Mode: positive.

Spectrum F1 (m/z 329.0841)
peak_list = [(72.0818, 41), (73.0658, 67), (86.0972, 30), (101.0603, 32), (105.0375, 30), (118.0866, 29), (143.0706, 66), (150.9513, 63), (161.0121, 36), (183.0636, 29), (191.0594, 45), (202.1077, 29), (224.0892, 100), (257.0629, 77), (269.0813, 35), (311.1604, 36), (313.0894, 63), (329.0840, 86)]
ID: By mass alone: 118.0866 C5H12NO2+, 101.0603 C5H9O2+, 86.0972 C5H12N+. RT 2.7 min.

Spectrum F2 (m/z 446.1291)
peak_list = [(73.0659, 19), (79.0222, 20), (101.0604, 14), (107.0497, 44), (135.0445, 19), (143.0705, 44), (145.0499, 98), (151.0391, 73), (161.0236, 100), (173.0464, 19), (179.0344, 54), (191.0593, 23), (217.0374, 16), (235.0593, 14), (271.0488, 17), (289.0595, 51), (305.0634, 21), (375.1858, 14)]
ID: By mass alone: 107.0497 C7H7O+, 101.0604 C5H9O2+. RT 2.7 min.

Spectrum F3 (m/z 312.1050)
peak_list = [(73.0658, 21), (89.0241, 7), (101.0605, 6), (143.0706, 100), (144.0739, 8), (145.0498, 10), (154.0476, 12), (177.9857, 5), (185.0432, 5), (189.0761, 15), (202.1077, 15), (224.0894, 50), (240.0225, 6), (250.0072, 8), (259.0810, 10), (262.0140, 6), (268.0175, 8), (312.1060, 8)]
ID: Tentative formulas, best first: C12H19NNaO7+ (67% of fragment height). By mass alone: 101.0605 C5H9O2+, 89.0241 C3H5O3+. RT 2.6 min.

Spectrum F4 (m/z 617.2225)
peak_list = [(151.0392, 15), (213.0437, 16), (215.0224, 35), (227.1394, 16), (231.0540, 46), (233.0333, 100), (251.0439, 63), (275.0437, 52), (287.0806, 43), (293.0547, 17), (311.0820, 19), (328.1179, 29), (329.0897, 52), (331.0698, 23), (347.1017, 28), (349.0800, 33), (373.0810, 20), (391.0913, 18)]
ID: No annotation. RT 2.6 min.

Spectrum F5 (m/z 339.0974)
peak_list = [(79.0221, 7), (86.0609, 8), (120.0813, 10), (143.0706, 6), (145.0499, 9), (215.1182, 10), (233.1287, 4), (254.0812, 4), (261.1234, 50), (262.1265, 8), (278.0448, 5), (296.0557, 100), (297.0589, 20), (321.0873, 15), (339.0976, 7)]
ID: Neutral losses: H2O to 321.0873. By mass alone: 120.0813 C8H10N+, 86.0609 C4H8NO+. RT 2.7 min.

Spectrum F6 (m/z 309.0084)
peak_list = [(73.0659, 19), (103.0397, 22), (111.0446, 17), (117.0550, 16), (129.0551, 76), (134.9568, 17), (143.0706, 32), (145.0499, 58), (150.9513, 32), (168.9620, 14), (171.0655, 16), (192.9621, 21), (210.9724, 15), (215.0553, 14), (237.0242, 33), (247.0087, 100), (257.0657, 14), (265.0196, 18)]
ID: Neutral losses: CO2 to 265.0196. By mass alone: 103.0397 C4H7O3+. RT 2.6 min.

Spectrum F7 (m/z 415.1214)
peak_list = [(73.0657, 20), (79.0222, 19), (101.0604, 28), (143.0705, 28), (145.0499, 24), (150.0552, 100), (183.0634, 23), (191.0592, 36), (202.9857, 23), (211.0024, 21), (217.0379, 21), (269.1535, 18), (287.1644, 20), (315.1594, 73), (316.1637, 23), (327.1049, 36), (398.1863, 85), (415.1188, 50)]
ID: By mass alone: 101.0604 C5H9O2+, 73.0657 C4H9O+. RT 2.7 min.

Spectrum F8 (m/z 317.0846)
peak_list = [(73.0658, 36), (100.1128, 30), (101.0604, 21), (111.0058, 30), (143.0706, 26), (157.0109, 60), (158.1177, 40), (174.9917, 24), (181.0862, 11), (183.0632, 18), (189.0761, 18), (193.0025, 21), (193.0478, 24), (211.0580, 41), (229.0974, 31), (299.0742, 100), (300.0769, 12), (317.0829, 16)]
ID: Neutral losses: H2O to 299.0742. By mass alone: 101.0604 C5H9O2+, 100.1128 C6H14N+. RT 2.7 min.

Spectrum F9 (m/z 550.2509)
peak_list = [(60.0456, 14, "C2H6NO+"), (86.0971, 8, "C5H12N+"), (136.0761, 100, "C8H10NO+"), (137.0796, 10), (143.0704, 8), (197.1295, 12, "C10H17N2O2+"), (205.0976, 8, "C11H13N2O2+"), (215.0232, 9), (223.1079, 27, "C11H15N2O3+"), (231.0545, 8), (233.0330, 23), (239.1022, 10), (251.0440, 20), (261.1231, 21), (275.0430, 12), (283.1229, 11, "C20H15N2+"), (287.0806, 9), (329.0904, 11)]
ID: Likely formula C25H35N5O9 ([M+H]+, ion C25H36N5O9+). Likely class: Polypeptides. This scan alone may not settle the call. Confidence 0.90. RT 2.7 min.
Possible structures for C25H35N5O9 [M+H]+ (probability): CC(C)CC(NC(=O)C1CCC(=O)N1)C(=O)NC(CO)C(=O)NC(Cc1ccc(O)cc1)C(=O)NCC(=O)O (in silico), p=10% | CCC(C)C(NC(=O)C1CCC(=O)N1)C(=O)NC(CO)C(=O)NC(Cc1ccc(O)cc1)C(=O)NCC(=O)O (in silico), p=3% | something else, p=87%

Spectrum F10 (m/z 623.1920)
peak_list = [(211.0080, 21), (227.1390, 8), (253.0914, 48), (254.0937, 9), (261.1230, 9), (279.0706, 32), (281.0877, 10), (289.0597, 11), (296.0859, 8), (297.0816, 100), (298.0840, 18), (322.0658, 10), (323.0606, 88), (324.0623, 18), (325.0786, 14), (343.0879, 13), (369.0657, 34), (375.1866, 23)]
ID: Unknown. RT 2.6 min.

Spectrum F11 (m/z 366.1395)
peak_list = [(73.0658, 53, "C4H9O+"), (79.0221, 68), (101.0605, 40, "C5H9O2+"), (114.0555, 42, "C5H8NO2+"), (115.0758, 27, "C6H11O2+"), (117.0549, 38, "C5H9O3+"), (143.0708, 100), (145.0498, 62, "C6H9O4+"), (150.9511, 51), (153.0546, 51, "C8H9O3+"), (161.0121, 24), (171.0655, 28, "C8H11O4+ (loss of C6H13NO6)"), (173.0462, 35), (189.0766, 26, "C8H13O5+ (loss of C6H11NO5)"), (191.0597, 32), (191.0851, 76), (215.0553, 38, "C9H11O6+ (loss of C5H13NO4)"), (303.1372, 25)]
ID: Ion formula probably C14H24NO10+. This ion alone may not settle the call. Confidence 0.78. RT 2.7 min.

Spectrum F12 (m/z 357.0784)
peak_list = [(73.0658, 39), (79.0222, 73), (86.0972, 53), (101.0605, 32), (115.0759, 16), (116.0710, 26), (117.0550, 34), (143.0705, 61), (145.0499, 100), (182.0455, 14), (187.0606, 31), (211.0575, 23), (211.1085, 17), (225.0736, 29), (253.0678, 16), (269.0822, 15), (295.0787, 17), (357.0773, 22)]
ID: Tentative formulas, best first: C11H21N2O7S2+ (94% of fragment height). By mass alone: 117.0550 C5H9O3+, 116.0710 C5H10NO2+, 115.0759 C6H11O2+, 101.0605 C5H9O2+, 86.0972 C5H12N+. RT 2.7 min.

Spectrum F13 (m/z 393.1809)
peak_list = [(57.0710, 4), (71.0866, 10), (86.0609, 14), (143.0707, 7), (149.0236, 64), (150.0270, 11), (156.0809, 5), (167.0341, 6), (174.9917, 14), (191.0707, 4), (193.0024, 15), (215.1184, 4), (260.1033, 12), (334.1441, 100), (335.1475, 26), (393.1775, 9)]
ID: By mass alone: 86.0609 C4H8NO+. RT 2.5 min.

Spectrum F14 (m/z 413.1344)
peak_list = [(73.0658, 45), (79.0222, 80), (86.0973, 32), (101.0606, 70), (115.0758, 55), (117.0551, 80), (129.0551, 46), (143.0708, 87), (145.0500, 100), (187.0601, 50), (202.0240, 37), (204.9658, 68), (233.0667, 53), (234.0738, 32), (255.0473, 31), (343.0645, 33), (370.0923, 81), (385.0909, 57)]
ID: By mass alone: 129.0551 C6H9O3+, 117.0551 C5H9O3+, 115.0758 C6H11O2+, 101.0606 C5H9O2+, 86.0973 C5H12N+. RT 2.5 min.

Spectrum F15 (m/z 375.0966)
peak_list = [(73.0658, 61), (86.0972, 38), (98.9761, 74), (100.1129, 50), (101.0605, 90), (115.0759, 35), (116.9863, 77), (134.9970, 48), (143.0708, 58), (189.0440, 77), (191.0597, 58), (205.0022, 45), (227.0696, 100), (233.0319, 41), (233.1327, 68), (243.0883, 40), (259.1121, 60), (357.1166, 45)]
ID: Reads as metal adduct ion. Confidence 0.61. RT 2.7 min.

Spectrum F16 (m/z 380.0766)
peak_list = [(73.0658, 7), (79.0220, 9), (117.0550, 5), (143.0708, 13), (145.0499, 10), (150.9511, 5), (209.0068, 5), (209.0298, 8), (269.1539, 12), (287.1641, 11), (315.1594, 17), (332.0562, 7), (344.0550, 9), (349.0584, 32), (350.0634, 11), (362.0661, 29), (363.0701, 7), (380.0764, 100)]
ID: By mass alone: 117.0550 C5H9O3+. RT 2.7 min.

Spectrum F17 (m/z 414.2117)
peak_list = [(72.0818, 7), (79.0222, 14), (100.1130, 9), (101.0604, 10, "C5H9O2+"), (143.0708, 10), (145.0496, 9, "C6H9O4+"), (150.0553, 13, "C8H8NO2+"), (255.0471, 7), (269.1536, 24, "C18H21O2+ (loss of C2H11NO6)"), (271.1693, 15, "C18H23O2+ (loss of C2H9NO6)"), (287.1644, 28, "C18H23O3+ (loss of C2H9NO5)"), (297.1490, 8, "C19H21O3+ (loss of CH11NO5)"), (315.1593, 100, "C19H23O4+ (loss of CH9NO4)"), (316.1627, 23), (327.1049, 11), (343.0641, 11), (379.1750, 11, "C20H27O7+ (loss of H2O + NH3)"), (398.1862, 17)]
ID: Likely formula C20H28O8 ([M+NH4]+, ion C20H32NO8+). Confidence 0.89. RT 2.7 min.

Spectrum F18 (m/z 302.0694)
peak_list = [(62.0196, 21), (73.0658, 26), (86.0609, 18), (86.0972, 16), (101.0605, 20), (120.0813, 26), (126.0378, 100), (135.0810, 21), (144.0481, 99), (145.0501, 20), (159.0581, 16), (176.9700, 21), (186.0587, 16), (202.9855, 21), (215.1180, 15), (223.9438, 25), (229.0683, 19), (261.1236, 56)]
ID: Neutral losses: C6H8O6 to 126.0378. By mass alone: 135.0810 C9H11O+, 120.0813 C8H10N+, 101.0605 C5H9O2+, 86.0972 C5H12N+, 86.0609 C4H8NO+. RT 2.7 min.

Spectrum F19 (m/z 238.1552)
peak_list = [(73.0658, 13, "C4H9O+ (loss of C8H11N3O)"), (88.0765, 11, "C4H10NO+ (loss of C8H10N2O)"), (94.0659, 13, "C6H8N+ (loss of C6H12N2O2)"), (96.0816, 10, "C6H10N+ (loss of C6H10N2O2)"), (108.0814, 78, "C7H10N+ (loss of C5H10N2O2)"), (113.0601, 12, "C6H9O2+ (loss of C6H11N3)"), (122.0605, 40, "C7H8NO+ (loss of C5H12N2O)"), (123.0922, 25, "C7H11N2+ (loss of C5H9NO2)"), (134.0605, 11, "C8H8NO+ (loss of C4H12N2O)"), (139.0868, 74, "C7H11N2O+ (loss of C5H9NO)"), (151.0867, 100, "C8H11N2O+ (loss of C4H9NO)"), (152.0904, 9), (181.1341, 22, "C10H17N2O+ (loss of C2H3NO)"), (193.1339, 35, "C11H17N2O+ (loss of CH3NO)"), (194.0814, 17), (201.0759, 10), (221.1286, 10, "C12H17N2O2+ (loss of NH3)"), (238.1554, 8, "C12H20N3O2+ (precursor)")]
ID: Ion formula probably C12H20N3O2+. Confidence 0.60. RT 2.5 min.

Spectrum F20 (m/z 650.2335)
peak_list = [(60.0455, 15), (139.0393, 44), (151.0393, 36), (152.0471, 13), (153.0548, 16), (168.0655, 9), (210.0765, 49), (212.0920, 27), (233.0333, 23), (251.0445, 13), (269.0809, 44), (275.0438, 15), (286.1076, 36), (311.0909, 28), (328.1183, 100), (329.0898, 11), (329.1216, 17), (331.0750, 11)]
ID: Tentative formulas, best first: C33H36N3O11+ (92% of fragment height). By mass alone: 139.0393 C7H7O3+. RT 2.6 min.

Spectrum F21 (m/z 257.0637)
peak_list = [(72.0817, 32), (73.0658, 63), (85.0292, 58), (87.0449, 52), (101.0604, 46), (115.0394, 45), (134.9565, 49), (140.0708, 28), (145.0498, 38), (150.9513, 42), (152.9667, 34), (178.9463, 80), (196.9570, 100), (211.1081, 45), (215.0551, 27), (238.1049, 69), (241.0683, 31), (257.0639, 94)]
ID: Neutral losses: C2H2O to 215.0551. By mass alone: 115.0394 C5H7O3+, 101.0604 C5H9O2+, 87.0449 C4H7O2+, 85.0292 C4H5O2+. RT 2.7 min.

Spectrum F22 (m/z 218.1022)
peak_list = [(69.0709, 23, "C5H9+ (loss of C4H7NO5)"), (72.0454, 26, "C3H6NO+ (loss of C6H10O4)"), (73.0658, 38, "C4H9O+ (loss of C5H7NO4)"), (86.0972, 67, "C5H12N+ (loss of C4H4O5)"), (99.0449, 19, "C5H7O2+ (loss of C4H9NO3)"), (101.0604, 28, "C5H9O2+ (loss of C4H7NO3)"), (103.0397, 27, "C4H7O3+ (loss of C5H9NO2)"), (111.0446, 17, "C6H7O2+ (loss of C3H9NO3)"), (113.0601, 26, "C6H9O2+ (loss of C3H7NO3)"), (117.0550, 23, "C5H9O3+ (loss of C4H7NO2)"), (128.1075, 54, "C7H14NO+ (loss of C2H2O4)"), (129.0551, 63, "C6H9O3+ (loss of C3H7NO2)"), (130.0503, 20, "C5H8NO3+ (loss of C4H8O2)"), (134.9565, 20), (144.0811, 100), (150.9512, 18), (158.0602, 19), (201.1126, 21)]
ID: Ion formula probably C9H16NO5+. Confidence 0.65. RT 2.7 min.

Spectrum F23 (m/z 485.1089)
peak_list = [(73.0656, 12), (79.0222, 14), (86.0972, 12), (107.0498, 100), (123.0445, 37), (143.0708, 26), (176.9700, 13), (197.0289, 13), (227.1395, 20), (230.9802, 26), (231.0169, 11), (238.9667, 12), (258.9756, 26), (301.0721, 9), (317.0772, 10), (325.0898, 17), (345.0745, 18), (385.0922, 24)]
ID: By mass alone: 123.0445 C7H7O2+, 107.0498 C7H7O+, 86.0972 C5H12N+, 73.0656 C4H9O+. RT 2.5 min.

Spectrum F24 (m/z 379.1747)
peak_list = [(73.0658, 22, "C4H9O+"), (79.0223, 30), (101.0603, 21, "C5H9O2+"), (129.0555, 15, "C6H9O3+"), (143.0705, 27), (145.0498, 26, "C6H9O4+"), (209.0066, 16), (209.0293, 24), (233.1332, 23, "C18H17+ (loss of C2H10O7)"), (259.1123, 18, "C19H15O+ (loss of CH12O6)"), (269.1537, 73, "C18H21O2+ (loss of C2H6O5)"), (271.1692, 24, "C18H23O2+ (loss of C2H4O5)"), (287.1642, 69, "C18H23O3+ (loss of C2H4O4)"), (297.1493, 19, "C19H21O3+ (loss of CH6O4)"), (315.1592, 100, "C19H23O4+ (loss of CH2O2 + H2O)"), (316.1637, 27), (349.0586, 29), (362.0659, 30)]
ID: Likely formula C20H26O7 ([M+H]+, ion C20H27O7+). Confidence 0.82. RT 2.7 min.

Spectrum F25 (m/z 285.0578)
peak_list = [(72.0818, 8), (73.0658, 31, "C4H9O+"), (79.0221, 6), (81.0344, 10, "C5H5O+"), (99.0448, 7, "C5H7O2+ (loss of C5H7NaO6)"), (101.0604, 13, "C5H9O2+ (loss of C5H5NaO6)"), (130.0656, 75), (131.0691, 8), (134.9790, 7), (136.0395, 9), (143.0706, 100), (144.0739, 8), (152.9895, 7), (170.0427, 16), (186.1129, 15), (209.1291, 10), (283.1281, 10), (285.0583, 55, "C10H14NaO8+ (precursor)")]
ID: Likely formula C10H14O8 ([M+Na]+, ion C10H14NaO8+). This ion alone may not settle the call. Confidence 0.81. RT 2.6 min.

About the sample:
Organism or sample type: Fusarium fujikuroi
Mass spectrometer: Q Exactive
Treatment: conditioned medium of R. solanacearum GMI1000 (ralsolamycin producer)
Material: culture extract
Medium: high-nitrogen ICI medium (60 mM NH4NO3)
Title: Fusarium
